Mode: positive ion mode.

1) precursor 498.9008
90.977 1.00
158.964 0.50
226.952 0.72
Reads as salt cluster ion (C7H3O10F6Na6+). tR 0.3 min.

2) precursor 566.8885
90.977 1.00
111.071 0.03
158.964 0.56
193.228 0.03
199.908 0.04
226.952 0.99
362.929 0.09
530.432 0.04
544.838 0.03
Likely inorganic or metal-containing ion. tR 0.3 min.

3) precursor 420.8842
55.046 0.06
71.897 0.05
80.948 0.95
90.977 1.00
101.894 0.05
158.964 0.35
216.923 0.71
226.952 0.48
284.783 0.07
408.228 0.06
Likely inorganic or metal-containing ion. tR 0.3 min.

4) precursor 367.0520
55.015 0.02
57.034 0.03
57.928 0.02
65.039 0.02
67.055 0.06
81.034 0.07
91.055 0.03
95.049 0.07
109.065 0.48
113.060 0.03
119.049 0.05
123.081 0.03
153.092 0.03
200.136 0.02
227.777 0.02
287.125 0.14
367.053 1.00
By mass alone: 91.055 C7H7+, 81.034 C5H5O+, 67.055 C5H7+, 57.034 C3H5O+. tR 2.0 min.

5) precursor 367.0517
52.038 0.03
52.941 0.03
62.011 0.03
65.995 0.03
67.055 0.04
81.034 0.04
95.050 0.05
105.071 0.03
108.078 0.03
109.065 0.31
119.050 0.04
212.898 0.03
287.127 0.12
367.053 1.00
By mass alone: 95.050 C6H7O+, 81.034 C5H5O+, 67.055 C5H7+. tR 2.2 min.

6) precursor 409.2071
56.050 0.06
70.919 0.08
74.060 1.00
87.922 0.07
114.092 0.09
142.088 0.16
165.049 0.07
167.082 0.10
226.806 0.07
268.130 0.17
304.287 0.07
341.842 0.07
By mass alone: 114.092 C6H12NO+, 74.060 C3H8NO+, 56.050 C3H6N+. tR 3.3 min.

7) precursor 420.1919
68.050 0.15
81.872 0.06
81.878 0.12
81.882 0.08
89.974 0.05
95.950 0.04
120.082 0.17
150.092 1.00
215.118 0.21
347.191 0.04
Best ion formula, uncertain: C24H26N3O4+. tR 3.6 min.
Chance of each structure for C24H25N3O4 [M+H]+: CN1C(=O)C(Cc2ccccc2)NC(=O)C2CC=CN2C(=O)C1Cc1ccc(O)cc1 (in silico) (0.16); none of these (0.84)
Peak formulas, by exact mass: 215.118: C13H15N2O+; 150.092: C9H12NO+; 120.082: C8H10N+; 68.050: C4H6N+

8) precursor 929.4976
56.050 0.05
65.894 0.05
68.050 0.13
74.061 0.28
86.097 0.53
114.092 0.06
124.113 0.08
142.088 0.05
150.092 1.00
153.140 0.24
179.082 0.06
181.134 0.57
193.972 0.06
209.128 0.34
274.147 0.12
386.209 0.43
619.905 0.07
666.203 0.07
By mass alone: 153.140 C9H17N2+, 124.113 C8H14N+, 86.097 C5H12N+, 74.061 C3H8NO+, 68.050 C4H6N+, 56.050 C3H6N+. tR 3.6 min.

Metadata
Organism: Cyanobacteria
Instrument: Q Exactive
Method: Q Exactive positive, data-dependent top 9
Title: Cyanobacteria 2286 metabolomics on Q Exactive
Keywords: Cyanobacteria
Accession: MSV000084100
